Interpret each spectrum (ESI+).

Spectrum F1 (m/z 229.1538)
strong (>30%): 229.1517 [precursor] 116.0699 [C5H10NO2+ (loss of C6H11NO)]
medium (5-30%): 86.0961 [C5H12N+ (loss of C6H9NO3)] 181.9614 187.1206 202.1002 186.1266 115.1240 [C6H15N2+ (loss of C5H6O3)]
Call: C11H21N2O3+; most likely C11H20N2O3 as [M+H]+. No structure assigned. This scan alone may not settle the call. Confidence 0.91. Retention time: 1.8 min.

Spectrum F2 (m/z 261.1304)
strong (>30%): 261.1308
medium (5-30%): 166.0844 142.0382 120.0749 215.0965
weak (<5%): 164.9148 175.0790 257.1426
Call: Ion formula probably C10H22NaO6+. This ion alone may not settle the call. Confidence 0.70. Retention time: 1.9 min.

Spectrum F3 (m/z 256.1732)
strong (>30%): 239.1470 [C10H23O6+ (loss of NH3)]
medium (5-30%): 195.1210 [C8H19O5+ (piece *OCCOCCOCCOCCO)] 133.0845 [C6H13O3+ (piece *CCOCCOCCO)] 132.9679 249.9650 207.1127 195.9487 234.8844 197.0927 199.1156
Call: Likely pentaethylene glycol, OCCOCCOCCOCCOCCO (C10H22O6, [M+NH4]+). This scan alone may not settle the call. Confidence 0.81. Retention time: 1.9 min.
Candidates for C10H22O6 [M+NH4]+, with the chance of each: pentaethylene glycol, OCCOCCOCCOCCOCCO 0.81; other 0.19

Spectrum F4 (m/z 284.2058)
strong (>30%): 239.1480 [C10H23O6+ (loss of C2H7N)] 284.2066 [precursor]
medium (5-30%): 133.0850 [C6H13O3+ (loss of C6H17NO3)] 240.1505 200.0877 165.0773 239.0460
weak (<5%): 249.1251 257.2236 117.0895 [C6H13O2+ (loss of C6H17NO4)] 89.0540 181.1550 147.1148 [C11H15+ (loss of CH15NO6)] 169.2011 151.0962 191.1026 84.0778 266.1620 241.0520 267.9510
Call: C12H30NO6+; most likely C12H26O6 as [M+NH4]+. No structure assigned. Likely class: Organooxygen compounds. This scan alone may not settle the call. Confidence 0.86. Retention time: 1.9 min.
Candidates for C12H26O6 [M+NH4]+, with the chance of each: 3,6,9,12,15-Pentaoxaheptadecan-1-ol, CCOCCOCCOCCOCCOCCO 0.49; other 0.51

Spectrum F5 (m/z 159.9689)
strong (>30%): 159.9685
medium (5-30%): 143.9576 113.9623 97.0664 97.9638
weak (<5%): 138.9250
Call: Ion formula probably C4H2NO4S+. This scan alone may not settle the call. Retention time: 1.9 min.

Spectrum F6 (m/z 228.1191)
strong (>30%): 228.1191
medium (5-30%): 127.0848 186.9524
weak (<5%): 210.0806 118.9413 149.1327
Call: Ion formula probably C9H19NNaO4+. This ion alone may not settle the call. Retention time: 2.0 min.

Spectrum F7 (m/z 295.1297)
strong (>30%): 295.1299 [precursor] 166.0868 [C9H12NO2+ (loss of C5H7NO3)] 136.0743 [C8H10NO+ (loss of C6H9NO4)]
medium (5-30%): 120.0808 [C8H10N+ (loss of C6H9NO5)] 208.9644 276.1542 86.0942 293.2064 131.0493 [C9H7O+ (loss of C5H12N2O4)] 278.1165 257.1558 186.0695 187.0904 149.0601 [C9H9O2+ (loss of C5H10N2O3)] 121.0747 [C7H9N2+ (loss of C7H10O5)] 211.0015 186.0835 207.1089 254.1161 251.1474 217.0937
weak (<5%): 250.2169
Call: [M+H]+ of C14H18N2O5; a weak lead is Glutamylphenylalanine, NC(CCC(=O)NC(Cc1ccccc1)C(=O)O)C(=O)O or something close to it. Confidence 0.65. Retention time: 2.0 min.
Candidates for C14H18N2O5 [M+H]+, with the chance of each: Glutamylphenylalanine, NC(CCC(=O)NC(Cc1ccccc1)C(=O)O)C(=O)O 0.43; other 0.57

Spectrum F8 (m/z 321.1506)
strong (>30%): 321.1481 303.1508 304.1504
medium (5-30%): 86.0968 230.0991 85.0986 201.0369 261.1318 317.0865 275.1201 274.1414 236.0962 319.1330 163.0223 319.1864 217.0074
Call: Losses from the precursor: C2H4O2 to 261.1318. By mass alone: 86.0968 C5H12N+. Often a marker: 86.0968 (leucine or isoleucine immonium); isomers are possible. Formula: undetermined. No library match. Retention time: 2.0 min.

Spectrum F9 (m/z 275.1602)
strong (>30%): 257.1480 [C12H21N2O4+ (loss of H2O)] 144.0788 [C10H10N+ (loss of C2H13NO5)]
medium (5-30%): 111.0784 275.1609 [precursor] 205.0991 [C11H13N2O2+ (loss of CH10O3)] 258.1571 129.0619 258.2531 130.0488 [C5H8NO3+ (loss of C7H15NO2)] 211.1404 183.0669 [C9H11O4+ (loss of C3H12N2O)] 239.1326 257.1163 188.0699 206.0977 185.0943 130.0766 159.0895 257.0666 128.1060 [C7H14NO+ (loss of C5H9NO4)] 120.0840 147.0762 [C5H11N2O3+ (loss of C7H12O2)]
Call: [M+H]+ of C12H22N2O5; best candidate, uncertain: N(2)-(3-hydroxy-3-methylhexanoyl)-glutamine, CCCC(C)(O)CC(=O)NC(CCC(N)=O)C(=O)O. Likely class: Carboxylic acids and derivatives. This scan alone may not settle the call. Confidence 0.53. Retention time: 2.0 min.
Candidates for C12H22N2O5 [M+H]+, with the chance of each: N(2)-(3-hydroxy-3-methylhexanoyl)-glutamine, CCCC(C)(O)CC(=O)NC(CCC(N)=O)C(=O)O 0.53; other 0.47

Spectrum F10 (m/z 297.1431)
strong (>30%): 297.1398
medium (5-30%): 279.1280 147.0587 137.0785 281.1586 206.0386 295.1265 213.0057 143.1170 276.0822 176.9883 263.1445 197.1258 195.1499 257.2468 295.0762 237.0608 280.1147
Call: The ion is C12H22N2NaO5+. This ion alone may not settle the call. Retention time: 2.0 min.

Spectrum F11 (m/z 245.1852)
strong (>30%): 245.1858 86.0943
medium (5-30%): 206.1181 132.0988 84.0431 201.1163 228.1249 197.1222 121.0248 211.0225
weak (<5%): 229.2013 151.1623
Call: The ion is C12H25N2O3+. This scan alone may not settle the call. Retention time: 2.1 min.

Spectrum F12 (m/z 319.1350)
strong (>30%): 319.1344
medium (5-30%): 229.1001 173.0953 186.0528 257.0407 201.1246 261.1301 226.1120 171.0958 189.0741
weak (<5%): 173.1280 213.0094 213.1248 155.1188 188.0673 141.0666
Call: The ion is C12H24NaO8+. This ion alone may not settle the call. Retention time: 2.1 min.

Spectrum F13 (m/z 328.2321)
strong (>30%): 283.1736 [C12H27O7+ (loss of C2H7N)] 328.2323 [precursor]
medium (5-30%): 284.1756 133.0842 [C6H13O3+ (loss of C8H21NO4)]
weak (<5%): 177.1102 310.1890 89.0586 221.1509 211.1406 283.2261 253.0924 210.0674
Call: [M+NH4]+ of C14H30O7; best candidate, uncertain: CCOCCOCCOCCOCCOCCOCCO. Likely class: Organooxygen compounds. This scan alone may not settle the call. Confidence 0.57. Retention time: 2.2 min.
Candidates for C14H30O7 [M+NH4]+, with the chance of each: CCOCCOCCOCCOCCOCCOCCO 0.57; other 0.43

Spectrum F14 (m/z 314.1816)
strong (>30%): 297.1522 [C12H25O8+ (loss of NH3)]
medium (5-30%): 175.0953 103.0341 251.1412 258.1540 298.1566 192.9090 129.1040 133.0835 157.1316 295.7914 205.9732 177.1129 [C8H17O4+ (loss of C4H11NO4)]
weak (<5%): 191.0886 299.1689 167.0939 297.1064 312.1821 195.1145 89.0560 269.1231 132.0729
Call: C12H28NO8+; most likely C12H24O8 as [M+NH4]+. No structure assigned. This scan alone may not settle the call. Confidence 0.90. Retention time: 2.2 min.

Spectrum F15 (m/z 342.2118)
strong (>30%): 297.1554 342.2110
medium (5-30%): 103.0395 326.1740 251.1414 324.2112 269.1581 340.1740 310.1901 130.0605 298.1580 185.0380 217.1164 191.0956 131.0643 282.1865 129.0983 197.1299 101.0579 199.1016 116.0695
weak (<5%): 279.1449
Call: Losses from the precursor: C2H7N to 297.1554. By mass alone: 116.0695 C5H10NO2+. Formula: undetermined. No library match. Retention time: 2.2 min.

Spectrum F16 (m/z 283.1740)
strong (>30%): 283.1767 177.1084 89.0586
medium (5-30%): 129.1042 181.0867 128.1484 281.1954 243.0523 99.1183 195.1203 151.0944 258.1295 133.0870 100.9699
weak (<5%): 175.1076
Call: Ion formula probably C12H27O7+. Retention time: 2.2 min.

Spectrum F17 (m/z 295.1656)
strong (>30%): 295.1630 [precursor] 136.0760 [C8H10NO+ (loss of C7H13NO3)] 137.0763
medium (5-30%): 177.1161 249.1617 [C14H21N2O2+ (loss of CH2O2)] 129.1015 [C6H13N2O+ (loss of C9H10O3)] 136.1074 85.1013 [C6H13+] 147.0636 [C6H11O4+ (loss of C9H12N2)] 141.0623 143.1166 [C7H15N2O+ (loss of C8H8O3)] 129.0724 211.9691 241.0043 271.0634 133.0809 177.1423 231.1341 [C10H19N2O4+ (loss of C5H4)] 279.1417 237.0080 247.1512 165.9994
Call: C15H23N2O4+; most likely C15H22N2O4 as [M+H]+. No structure assigned. Likely class: Carboxylic acids and derivatives. Confidence 0.80. Retention time: 2.2 min.

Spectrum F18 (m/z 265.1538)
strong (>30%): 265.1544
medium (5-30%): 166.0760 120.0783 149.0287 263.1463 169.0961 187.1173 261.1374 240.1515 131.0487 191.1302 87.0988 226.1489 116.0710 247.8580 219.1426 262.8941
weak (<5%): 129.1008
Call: Ion formula probably C14H21N2O3+. This scan alone may not settle the call. Retention time: 2.2 min.

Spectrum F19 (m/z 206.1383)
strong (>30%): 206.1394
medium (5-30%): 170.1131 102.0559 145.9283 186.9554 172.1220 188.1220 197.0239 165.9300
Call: Ion formula probably C9H20NO4+. Retention time: 2.2 min.

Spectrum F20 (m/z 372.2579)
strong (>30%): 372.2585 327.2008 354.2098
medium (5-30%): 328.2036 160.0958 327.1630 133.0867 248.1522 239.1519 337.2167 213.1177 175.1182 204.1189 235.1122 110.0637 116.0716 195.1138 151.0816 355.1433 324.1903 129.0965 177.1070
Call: Losses from the precursor: C2H7N to 327.2008. By mass alone: 116.0716 C5H10NO2+. Formula: undetermined. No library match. Retention time: 2.2 min.

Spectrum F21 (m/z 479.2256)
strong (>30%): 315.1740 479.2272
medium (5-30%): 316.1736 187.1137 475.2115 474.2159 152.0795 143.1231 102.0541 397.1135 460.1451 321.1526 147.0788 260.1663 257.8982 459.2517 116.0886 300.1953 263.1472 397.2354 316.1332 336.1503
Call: Ion formula probably C20H40KO10+. This ion alone may not settle the call. Retention time: 2.3 min.

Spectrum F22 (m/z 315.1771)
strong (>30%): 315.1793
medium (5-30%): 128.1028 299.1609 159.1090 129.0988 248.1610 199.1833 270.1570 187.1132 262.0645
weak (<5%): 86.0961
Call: Losses from the precursor: CH3NO to 270.1570. By mass alone: 86.0961 C5H12N+. Often a marker: 86.0961 (leucine or isoleucine immonium); isomers are possible. Formula: undetermined. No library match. Retention time: 2.3 min.

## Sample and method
Sample origin: Homo sapiens
MS platform: maXis
Preparation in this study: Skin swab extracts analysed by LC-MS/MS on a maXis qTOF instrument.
Material: skin swab extract
Title: skin swabs
Repository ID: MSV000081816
